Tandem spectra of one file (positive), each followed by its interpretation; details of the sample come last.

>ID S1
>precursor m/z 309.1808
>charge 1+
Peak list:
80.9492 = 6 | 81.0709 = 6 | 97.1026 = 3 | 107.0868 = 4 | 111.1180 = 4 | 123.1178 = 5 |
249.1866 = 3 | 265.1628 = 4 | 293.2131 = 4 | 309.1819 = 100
Tentative composition C16H25N2O4+. RT 5.9 min.

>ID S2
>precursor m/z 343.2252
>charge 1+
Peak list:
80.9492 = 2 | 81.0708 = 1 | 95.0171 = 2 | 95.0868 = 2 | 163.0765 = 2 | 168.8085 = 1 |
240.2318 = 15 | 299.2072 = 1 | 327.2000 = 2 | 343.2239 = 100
Tentative composition C20H32NaO3+. A better scan would help confirm this. RT 5.9 min.

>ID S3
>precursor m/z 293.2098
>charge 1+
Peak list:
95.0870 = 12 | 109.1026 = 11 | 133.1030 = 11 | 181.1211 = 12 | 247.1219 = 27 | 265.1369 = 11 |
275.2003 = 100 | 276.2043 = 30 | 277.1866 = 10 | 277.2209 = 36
Tentative composition C18H29O3+. A better scan would help confirm this. RT 5.8 min.

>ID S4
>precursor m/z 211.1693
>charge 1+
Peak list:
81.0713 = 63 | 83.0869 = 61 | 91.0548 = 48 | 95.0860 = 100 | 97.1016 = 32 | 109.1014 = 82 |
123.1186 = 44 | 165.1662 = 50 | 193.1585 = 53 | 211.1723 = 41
The ion is C13H23O2+. A better scan would help confirm this. RT 5.6 min.
Annotated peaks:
- 211.1723 C13H23O2+ (precursor)
- 193.1585 C13H21O+ loss of H2O
- 109.1014 C8H13+
- 97.1016 C7H13+
- 95.0860 C7H11+
- 91.0548 C7H7+

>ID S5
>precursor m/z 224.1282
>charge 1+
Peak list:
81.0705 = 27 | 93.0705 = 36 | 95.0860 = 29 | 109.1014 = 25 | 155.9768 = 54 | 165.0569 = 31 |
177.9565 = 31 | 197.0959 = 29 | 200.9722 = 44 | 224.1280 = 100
Tentative composition C12H18NO3+. Some main peaks are unassigned, so the spectrum may be mixed. RT 5.4 min.

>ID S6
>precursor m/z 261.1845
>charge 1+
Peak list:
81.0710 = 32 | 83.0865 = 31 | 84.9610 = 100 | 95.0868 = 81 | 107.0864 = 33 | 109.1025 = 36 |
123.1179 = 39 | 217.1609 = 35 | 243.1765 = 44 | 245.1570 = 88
Low-mass fragments fit 123.1179 C9H15+, 107.0864 C8H11+, 83.0865 C6H11+. Formula: undetermined. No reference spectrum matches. RT 5.8 min.

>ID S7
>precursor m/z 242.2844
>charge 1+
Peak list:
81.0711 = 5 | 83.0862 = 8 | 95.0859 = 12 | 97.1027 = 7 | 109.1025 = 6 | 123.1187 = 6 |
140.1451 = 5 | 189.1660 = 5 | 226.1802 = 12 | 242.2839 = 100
Tentative composition C16H36N+. RT 5.4 min.

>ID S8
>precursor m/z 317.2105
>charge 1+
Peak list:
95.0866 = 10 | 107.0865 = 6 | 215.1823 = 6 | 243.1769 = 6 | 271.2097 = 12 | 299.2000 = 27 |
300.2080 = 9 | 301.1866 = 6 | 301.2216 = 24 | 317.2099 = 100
Low-mass fragments fit 107.0865 C8H11+. Formula: undetermined. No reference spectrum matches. RT 5.7 min.

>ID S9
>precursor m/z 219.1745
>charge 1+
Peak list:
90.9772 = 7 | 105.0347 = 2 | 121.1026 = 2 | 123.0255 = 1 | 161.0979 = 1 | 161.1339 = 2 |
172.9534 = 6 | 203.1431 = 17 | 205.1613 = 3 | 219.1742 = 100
Tentative composition C15H23O+. The call may need more than this one scan. RT 5.4 min.
Structure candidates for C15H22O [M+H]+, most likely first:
- 0.14 3,5-Di-tert-butylbenzaldehyde, CC(C)(C)c1cc(C=O)cc(C(C)(C)C)c1
- 0.86 none of these
Annotated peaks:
- 219.1742 C15H23O+ (precursor)
- 203.1431 C14H19O+ loss of CH4
- 161.1339 C12H17+ loss of C3H6O
- 121.1026 C9H13+ loss of C6H10O
- 105.0347 C7H5O+

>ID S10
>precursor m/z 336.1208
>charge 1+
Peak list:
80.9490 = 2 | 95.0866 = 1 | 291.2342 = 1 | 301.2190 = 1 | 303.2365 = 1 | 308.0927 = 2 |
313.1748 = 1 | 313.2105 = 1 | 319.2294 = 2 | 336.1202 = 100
The ion is C18H19NNaO4+. This ion alone may not settle the call. RT 5.8 min.

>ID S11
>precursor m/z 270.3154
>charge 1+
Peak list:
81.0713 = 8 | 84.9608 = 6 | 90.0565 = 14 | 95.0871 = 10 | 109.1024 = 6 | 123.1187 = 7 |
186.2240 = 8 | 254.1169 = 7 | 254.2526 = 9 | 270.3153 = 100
Tentative composition C18H40N+. RT 5.8 min.

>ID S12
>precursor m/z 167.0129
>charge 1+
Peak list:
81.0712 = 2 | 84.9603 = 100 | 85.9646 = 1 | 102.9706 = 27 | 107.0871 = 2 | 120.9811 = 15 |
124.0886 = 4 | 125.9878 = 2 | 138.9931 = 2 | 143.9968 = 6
Likely inorganic or metal-containing ion. RT 5.6 min.

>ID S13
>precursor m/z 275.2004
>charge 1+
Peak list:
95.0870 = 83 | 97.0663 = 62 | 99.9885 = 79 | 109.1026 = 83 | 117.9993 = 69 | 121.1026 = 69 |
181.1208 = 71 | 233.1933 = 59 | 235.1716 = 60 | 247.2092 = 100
Formula: undetermined. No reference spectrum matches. RT 5.7 min.

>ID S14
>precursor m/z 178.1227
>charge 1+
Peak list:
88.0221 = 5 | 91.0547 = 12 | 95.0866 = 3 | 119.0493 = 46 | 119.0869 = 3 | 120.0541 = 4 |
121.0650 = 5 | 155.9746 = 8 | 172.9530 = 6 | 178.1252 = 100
Losses from the precursor: C3H9N to 119.0493. Low-mass fragments fit 91.0547 C7H7+. Ranked ion formulas (unconfirmed): C11H16NO+ 0.48. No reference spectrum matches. RT 5.4 min.

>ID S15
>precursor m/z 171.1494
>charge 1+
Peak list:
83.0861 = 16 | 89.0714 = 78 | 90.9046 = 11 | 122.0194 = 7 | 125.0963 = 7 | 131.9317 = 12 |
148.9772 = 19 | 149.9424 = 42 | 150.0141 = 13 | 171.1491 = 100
C9H19N2O+; most likely C9H18N2O as [M+H]+. No structure assigned. RT 5.5 min.

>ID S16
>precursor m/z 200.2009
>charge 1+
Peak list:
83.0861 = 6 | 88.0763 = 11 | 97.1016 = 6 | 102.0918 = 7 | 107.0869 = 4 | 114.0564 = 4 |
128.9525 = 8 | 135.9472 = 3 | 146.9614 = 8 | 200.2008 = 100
The ion is C12H26NO+. A better scan would help confirm this. RT 5.9 min.

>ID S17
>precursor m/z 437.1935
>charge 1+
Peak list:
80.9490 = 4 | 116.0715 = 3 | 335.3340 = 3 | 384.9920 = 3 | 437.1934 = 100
Tentative composition C24H30NaO6+. A better scan would help confirm this. RT 5.6 min.

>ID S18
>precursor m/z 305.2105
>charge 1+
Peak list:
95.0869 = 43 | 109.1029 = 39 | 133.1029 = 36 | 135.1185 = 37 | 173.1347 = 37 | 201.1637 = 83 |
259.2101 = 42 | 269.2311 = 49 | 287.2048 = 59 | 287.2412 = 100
Formula: undetermined. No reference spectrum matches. RT 5.6 min.

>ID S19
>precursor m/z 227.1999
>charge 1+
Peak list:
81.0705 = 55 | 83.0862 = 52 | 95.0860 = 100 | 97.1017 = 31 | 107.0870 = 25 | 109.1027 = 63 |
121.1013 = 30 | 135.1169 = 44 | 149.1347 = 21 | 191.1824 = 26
Low-mass fragments fit 97.1017 C7H13+, 95.0860 C7H11+, 83.0862 C6H11+, 81.0705 C6H9+. Formula: undetermined. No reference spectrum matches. RT 5.8 min.

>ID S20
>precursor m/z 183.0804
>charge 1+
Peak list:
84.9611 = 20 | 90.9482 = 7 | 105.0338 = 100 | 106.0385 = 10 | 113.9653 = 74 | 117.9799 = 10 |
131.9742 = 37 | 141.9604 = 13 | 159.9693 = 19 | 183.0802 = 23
C13H10O, seen as [M+H]+; assigned to Benzophenone, O=C(c1ccccc1)c1ccccc1. Some main peaks are unassigned, so the spectrum may be mixed. RT 5.8 min.

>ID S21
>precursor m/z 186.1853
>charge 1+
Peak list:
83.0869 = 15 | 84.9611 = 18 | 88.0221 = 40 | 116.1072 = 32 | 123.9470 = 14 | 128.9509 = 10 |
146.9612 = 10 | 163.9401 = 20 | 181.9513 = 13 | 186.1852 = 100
Tentative composition C11H24NO+. RT 5.4 min.

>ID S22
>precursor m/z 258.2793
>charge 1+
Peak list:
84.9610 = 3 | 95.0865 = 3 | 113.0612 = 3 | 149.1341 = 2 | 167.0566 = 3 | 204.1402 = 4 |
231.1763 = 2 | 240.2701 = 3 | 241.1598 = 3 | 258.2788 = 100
Tentative composition C16H36NO+. RT 5.5 min.

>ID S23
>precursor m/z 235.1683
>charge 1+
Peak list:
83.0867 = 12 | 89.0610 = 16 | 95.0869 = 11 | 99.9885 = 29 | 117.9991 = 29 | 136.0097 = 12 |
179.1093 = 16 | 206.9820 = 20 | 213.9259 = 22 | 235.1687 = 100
Formula: undetermined. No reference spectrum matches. RT 5.5 min.

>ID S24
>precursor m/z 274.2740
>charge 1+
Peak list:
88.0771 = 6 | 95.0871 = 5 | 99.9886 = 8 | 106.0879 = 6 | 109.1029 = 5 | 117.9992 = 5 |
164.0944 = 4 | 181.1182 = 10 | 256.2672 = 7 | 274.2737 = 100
Tentative composition C16H36NO2+. RT 5.7 min.

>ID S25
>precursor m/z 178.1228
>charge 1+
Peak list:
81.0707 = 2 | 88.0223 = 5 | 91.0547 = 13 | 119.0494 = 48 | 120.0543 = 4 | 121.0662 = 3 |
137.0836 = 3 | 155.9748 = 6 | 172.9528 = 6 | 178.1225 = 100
The ion is C11H16NO+. A better scan would help confirm this. RT 5.9 min.
Annotated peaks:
- 178.1225 C11H16NO+ (precursor)
- 121.0662 C8H9O+ loss of C3H7N
- 119.0494 C8H7O+ loss of C3H9N
- 91.0547 C7H7+ loss of C4H9NO

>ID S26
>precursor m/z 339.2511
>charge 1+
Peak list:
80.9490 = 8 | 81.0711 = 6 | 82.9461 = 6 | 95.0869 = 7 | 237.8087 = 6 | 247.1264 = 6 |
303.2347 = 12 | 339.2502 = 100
Tentative composition C18H36NaO4+. RT 5.7 min.

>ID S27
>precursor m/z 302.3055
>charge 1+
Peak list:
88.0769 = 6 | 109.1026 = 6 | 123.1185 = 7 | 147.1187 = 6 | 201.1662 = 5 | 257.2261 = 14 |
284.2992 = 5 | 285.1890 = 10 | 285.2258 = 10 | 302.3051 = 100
Tentative composition C18H40NO2+. RT 5.6 min.

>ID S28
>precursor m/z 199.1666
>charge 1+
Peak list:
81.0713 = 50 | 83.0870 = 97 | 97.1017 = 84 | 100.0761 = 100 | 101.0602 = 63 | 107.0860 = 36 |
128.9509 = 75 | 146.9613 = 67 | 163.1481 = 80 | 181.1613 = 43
Formula: undetermined. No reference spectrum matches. RT 5.9 min.

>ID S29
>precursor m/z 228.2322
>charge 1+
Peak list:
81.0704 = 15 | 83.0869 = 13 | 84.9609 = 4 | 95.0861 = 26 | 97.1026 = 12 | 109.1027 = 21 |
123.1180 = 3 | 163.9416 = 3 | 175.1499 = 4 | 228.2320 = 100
The ion is C14H30NO+. A better scan would help confirm this. RT 5.6 min.

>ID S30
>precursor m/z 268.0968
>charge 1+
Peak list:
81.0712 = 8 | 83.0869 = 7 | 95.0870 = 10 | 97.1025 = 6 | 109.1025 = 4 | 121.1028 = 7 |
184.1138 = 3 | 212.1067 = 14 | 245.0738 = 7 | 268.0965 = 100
Tentative composition C16H14NO3+. RT 5.5 min.

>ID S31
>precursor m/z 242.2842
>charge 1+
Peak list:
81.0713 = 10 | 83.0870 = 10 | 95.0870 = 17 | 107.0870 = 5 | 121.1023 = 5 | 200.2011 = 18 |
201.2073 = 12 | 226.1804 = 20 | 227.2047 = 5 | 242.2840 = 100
Tentative composition C16H36N+. A better scan would help confirm this. RT 5.8 min.

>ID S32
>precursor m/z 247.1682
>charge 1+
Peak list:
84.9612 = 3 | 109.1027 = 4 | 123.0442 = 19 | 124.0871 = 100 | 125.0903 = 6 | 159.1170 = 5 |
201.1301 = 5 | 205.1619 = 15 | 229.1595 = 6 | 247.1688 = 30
Possibly a dimer of the ion at 124.0871. Low-mass fragments fit 159.1170 C12H15+, 124.0871 C6H10N3+. Formula: undetermined. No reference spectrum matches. RT 5.6 min.

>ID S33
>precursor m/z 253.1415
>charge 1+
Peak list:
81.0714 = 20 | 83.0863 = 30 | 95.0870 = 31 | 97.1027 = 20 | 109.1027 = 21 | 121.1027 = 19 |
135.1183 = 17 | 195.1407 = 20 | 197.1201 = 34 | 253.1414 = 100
Low-mass fragments fit 83.0863 C6H11+. Formula: undetermined. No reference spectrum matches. RT 5.4 min.

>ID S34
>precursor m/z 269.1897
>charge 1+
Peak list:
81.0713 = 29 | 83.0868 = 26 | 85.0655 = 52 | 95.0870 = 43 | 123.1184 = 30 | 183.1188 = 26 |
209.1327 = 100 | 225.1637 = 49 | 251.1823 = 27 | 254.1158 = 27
Ranked ion formulas (unconfirmed): C19H25O+ 0.64. If C19H25O+: assigned ions: 225.1637 C17H21+, 209.1327 C16H17+, 85.0655 C5H9O+, 83.0868 C6H11+. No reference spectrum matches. RT 5.9 min.

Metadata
Acquired on: Q Exactive
Study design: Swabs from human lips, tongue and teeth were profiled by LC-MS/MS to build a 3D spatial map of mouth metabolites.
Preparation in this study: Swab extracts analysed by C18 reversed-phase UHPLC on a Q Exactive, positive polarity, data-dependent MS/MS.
Run type: standard
Method: C18 RP-UHPLC, Q Exactive, positive mode
Title: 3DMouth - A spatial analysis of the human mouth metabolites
Tags: Human, Swab, Mouth, Teeth
